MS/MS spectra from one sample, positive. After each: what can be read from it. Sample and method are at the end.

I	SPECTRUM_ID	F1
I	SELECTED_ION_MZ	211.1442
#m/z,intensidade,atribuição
86.0707,3,
86.0957,12,C5H12N+
98.0583,13,C5H8NO+
108.9182,2,
138.1275,8,C9H16N+
153.0542,2,
154.0644,6,
155.0839,4,
155.1538,6,C9H19N2+
165.1386,3,C10H17N2+
169.0922,3,
183.1480,7,C10H19N2O+
184.9798,4,
193.0802,3,
193.9681,2,
205.0004,2,
211.1449,100,precursor
C11H19N2O2+; most likely C11H18N2O2 as [M+H]+. No structure assigned. Likely class: Carboxylic acids and derivatives. tR 286 s.
Chance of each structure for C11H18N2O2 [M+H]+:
- Cyclo(proline-leucine), CC(C)CC1NC(=O)C2CCCN2C1=O (8%)
- CCCCC1NC(=O)C2CCCN2C1=O (6%)
- other (86%)

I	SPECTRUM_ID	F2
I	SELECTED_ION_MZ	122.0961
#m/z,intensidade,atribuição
105.0700,100,C8H9+
106.0743,12,
113.9675,4,
122.0967,38,precursor
Ion formula C8H12N+; adduct and structure open. Likely class: Benzene and substituted derivatives. A better scan would help confirm this. tR 286 s.

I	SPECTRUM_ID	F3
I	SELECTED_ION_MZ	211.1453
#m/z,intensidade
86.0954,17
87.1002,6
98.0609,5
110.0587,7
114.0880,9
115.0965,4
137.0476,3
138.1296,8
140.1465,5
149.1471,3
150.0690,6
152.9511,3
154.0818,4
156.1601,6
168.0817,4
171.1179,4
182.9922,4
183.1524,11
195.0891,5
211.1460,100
Ion formula C11H19N2O2+; adduct and structure open. A better scan would help confirm this. tR 282 s.

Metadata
Study organism: Escherichia coli
MS platform: maXis 4G
Material: culture supernatant
Medium: tryptic soy broth
Extract: solid-phase extraction, methanol eluate
Project: AMG Bloom Attack
Accession: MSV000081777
